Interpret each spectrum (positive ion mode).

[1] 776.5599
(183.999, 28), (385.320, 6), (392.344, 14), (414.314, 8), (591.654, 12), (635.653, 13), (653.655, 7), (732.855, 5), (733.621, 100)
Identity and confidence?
Tentative composition C45H79NO7P+. This scan alone may not settle the call. Much of the strong signal is not assigned to this ion. It comes off at 59.6 min.

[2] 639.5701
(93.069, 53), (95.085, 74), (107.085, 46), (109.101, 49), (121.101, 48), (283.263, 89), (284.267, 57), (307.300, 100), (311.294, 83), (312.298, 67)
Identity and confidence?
Fragment formulas: 307.300 C21H39O+, 283.263 C18H35O2+. Tentative composition C43H75O3+. It comes off at 60.3 min.

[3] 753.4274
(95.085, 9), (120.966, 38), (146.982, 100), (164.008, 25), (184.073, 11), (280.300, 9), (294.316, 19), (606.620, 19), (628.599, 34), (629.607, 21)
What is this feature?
By mass alone: 95.085 C7H11+. Formula: undetermined. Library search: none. It comes off at 62.4 min.

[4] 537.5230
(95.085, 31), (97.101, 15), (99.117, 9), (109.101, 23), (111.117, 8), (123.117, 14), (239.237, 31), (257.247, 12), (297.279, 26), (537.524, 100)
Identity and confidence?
Tentative composition C35H69O3+. This ion alone may not settle the call. (p = 0.67). It comes off at 63.3 min.

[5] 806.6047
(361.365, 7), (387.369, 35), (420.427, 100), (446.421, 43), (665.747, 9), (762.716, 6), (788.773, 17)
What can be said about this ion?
Ion formula C47H85NO7P+; adduct and structure open. This scan alone may not settle the call. Much of the strong signal is not assigned to this ion. It comes off at 61.7 min.

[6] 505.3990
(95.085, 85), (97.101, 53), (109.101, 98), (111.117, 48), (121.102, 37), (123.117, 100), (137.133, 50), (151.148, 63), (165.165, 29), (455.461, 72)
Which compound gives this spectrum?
Tentative composition C30H53N2O4+. This scan alone may not settle the call. (p = 0.73). It comes off at 62.1 min.

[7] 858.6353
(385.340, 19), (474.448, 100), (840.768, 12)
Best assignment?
Ion formula C51H89NO7P+; adduct and structure open. This scan alone may not settle the call. It comes off at 63.0 min.

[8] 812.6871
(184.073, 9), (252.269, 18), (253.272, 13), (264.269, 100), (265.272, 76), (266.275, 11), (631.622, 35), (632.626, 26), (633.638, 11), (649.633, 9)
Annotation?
Precursor loses C6H12O6 to 632.626. Tentative composition C48H92NO8+. The selected precursor is its M+2 isotope peak. It comes off at 62.8 min.

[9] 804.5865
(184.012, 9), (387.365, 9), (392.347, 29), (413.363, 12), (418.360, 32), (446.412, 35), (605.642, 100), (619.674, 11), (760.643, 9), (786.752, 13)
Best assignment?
Ion formula C47H83NO7P+; adduct and structure open. This scan alone may not settle the call. It comes off at 59.7 min.

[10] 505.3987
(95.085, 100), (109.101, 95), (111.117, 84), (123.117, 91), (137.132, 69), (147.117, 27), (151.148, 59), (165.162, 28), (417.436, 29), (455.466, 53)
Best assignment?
Assigned ions: 123.117 C9H15+, 111.117 C8H15+, 109.101 C8H13+, 95.085 C7H11+. Tentative composition C30H53N2O4+. (p = 0.74). It comes off at 63.2 min.

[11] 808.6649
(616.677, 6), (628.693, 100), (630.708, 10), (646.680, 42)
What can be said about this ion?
Ion formula C48H90NO8+; adduct and structure open. This scan alone may not settle the call. It comes off at 60.4 min.

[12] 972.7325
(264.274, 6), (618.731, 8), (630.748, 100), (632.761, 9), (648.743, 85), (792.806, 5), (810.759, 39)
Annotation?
Ion formula C54H102NO13+; adduct and structure open. This scan alone may not settle the call. It comes off at 61.6 min.

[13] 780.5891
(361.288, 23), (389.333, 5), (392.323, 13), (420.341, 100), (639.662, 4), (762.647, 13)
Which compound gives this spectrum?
Ion formula C45H83NO7P+; adduct and structure open. This scan alone may not settle the call. It comes off at 61.6 min.

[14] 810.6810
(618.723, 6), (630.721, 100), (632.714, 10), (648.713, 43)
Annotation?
Ion formula C48H92NO8+; adduct and structure open. This scan alone may not settle the call. Much of the strong signal is not assigned to this ion. It comes off at 62.7 min.

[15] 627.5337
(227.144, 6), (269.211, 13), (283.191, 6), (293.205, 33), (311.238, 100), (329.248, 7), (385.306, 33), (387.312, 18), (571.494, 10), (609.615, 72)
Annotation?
Tentative composition C41H71O4+. This scan alone may not settle the call. Much of the strong signal is not assigned to this ion. It comes off at 61.1 min.

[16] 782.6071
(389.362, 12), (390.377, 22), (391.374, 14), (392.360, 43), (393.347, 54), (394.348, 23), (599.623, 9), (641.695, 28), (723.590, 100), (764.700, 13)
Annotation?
Tentative composition C45H85NO7P+. This scan alone may not settle the call. It comes off at 60.2 min.

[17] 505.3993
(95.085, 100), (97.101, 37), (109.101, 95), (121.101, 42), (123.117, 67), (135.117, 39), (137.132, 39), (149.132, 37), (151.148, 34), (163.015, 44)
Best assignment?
Tentative composition C30H53N2O4+. This scan alone may not settle the call. (p = 0.73). It comes off at 59.8 min.

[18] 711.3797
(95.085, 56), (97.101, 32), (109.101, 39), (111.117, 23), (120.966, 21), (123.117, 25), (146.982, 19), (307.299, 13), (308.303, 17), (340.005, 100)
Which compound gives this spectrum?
By mass alone: 109.101 C8H13+, 97.101 C7H13+, 95.085 C7H11+. Formula: undetermined. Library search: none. It comes off at 60.9 min.

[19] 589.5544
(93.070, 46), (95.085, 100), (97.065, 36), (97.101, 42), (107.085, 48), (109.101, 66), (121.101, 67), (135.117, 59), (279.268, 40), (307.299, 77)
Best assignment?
Fragments: 307.299 C21H39O+, 121.101 C9H13+, 109.101 C8H13+, 95.085 C7H11+. C39H73O3+; most likely C39H72O3 as [M+H]+. No structure assigned. (p = 0.90). It comes off at 60.6 min.

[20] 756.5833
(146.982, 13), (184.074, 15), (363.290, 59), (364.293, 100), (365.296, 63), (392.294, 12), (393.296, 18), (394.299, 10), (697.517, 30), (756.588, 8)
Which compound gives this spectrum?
Formula: undetermined. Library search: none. It comes off at 59.4 min.

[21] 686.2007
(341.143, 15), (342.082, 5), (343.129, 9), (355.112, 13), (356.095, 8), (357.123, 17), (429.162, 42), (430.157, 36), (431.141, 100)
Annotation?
Likely siloxane background ion. This scan alone may not settle the call. (p = 0.93). It comes off at 61.3 min.

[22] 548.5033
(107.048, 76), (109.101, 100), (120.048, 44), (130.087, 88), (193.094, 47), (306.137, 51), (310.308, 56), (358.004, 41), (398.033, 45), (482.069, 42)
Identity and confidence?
Ion formula C35H66NO3+; adduct and structure open. This scan alone may not settle the call. It comes off at 62.4 min.

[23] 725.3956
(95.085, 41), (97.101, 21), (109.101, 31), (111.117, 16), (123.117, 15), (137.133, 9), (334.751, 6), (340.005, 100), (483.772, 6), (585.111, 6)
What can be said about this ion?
By mass alone: 109.101 C8H13+, 97.101 C7H13+, 95.085 C7H11+. Formula: undetermined. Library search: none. It comes off at 62.5 min.

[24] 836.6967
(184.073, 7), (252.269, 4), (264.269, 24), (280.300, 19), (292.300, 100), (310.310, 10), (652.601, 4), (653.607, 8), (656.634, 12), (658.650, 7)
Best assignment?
Precursor loses C6H12O6 to 656.634. Fragments: 292.300 C20H38N+, 280.300 C19H38N+, 264.269 C18H34N+. A weak lead: HexCer 44:3;O2, C50H93NO8, [M+H]+. (p = 0.65). It comes off at 62.7 min.

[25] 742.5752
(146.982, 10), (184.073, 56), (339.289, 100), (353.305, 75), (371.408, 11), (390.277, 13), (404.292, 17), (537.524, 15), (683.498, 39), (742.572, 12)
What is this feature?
Main product ions: 353.305 C22H41O3+, 339.289 C21H39O3+, 184.073 C5H15NO4P+. Tentative composition C42H81NO7P+. It comes off at 59.5 min.

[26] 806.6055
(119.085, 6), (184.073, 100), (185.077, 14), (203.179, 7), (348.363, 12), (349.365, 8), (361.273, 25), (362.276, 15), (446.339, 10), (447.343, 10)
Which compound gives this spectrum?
Fragments: 361.273 C23H37O3+, 348.363 C24H46N+, 184.073 C5H15NO4P+. Tentative composition C47H85NO7P+. Class: Glycerophospholipids. (p = 0.89). It comes off at 61.2 min.

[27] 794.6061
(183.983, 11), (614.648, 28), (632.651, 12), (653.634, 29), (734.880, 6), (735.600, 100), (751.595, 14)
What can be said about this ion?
Ion formula C46H85NO7P+; adduct and structure open. This scan alone may not settle the call. It comes off at 59.9 min.

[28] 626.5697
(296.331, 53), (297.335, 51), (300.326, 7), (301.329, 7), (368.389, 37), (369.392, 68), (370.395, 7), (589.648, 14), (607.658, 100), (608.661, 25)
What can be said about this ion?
Tentative composition C38H76NO5+. This scan alone may not settle the call. It comes off at 62.6 min.

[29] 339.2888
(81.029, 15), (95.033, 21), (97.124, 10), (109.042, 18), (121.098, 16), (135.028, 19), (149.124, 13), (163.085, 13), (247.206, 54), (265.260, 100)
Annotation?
Tentative composition C21H39O3+. Much of the strong signal is not assigned to this ion. It comes off at 61.4 min.

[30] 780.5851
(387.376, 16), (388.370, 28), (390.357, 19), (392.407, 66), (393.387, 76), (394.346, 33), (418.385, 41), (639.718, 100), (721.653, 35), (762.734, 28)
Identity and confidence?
Tentative composition C45H83NO7P+. This scan alone may not settle the call. Much of the strong signal is not assigned to this ion. It comes off at 59.5 min.

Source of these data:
Source: Homo sapiens
Mass spectrometer: LTQ Orbitrap Velos
This injection: treatment: MERS-CoV delta4b mutant infection; method: lipidomics, positive mode; time: 0 hours; material: Calu-3 2B4 cells
Dataset: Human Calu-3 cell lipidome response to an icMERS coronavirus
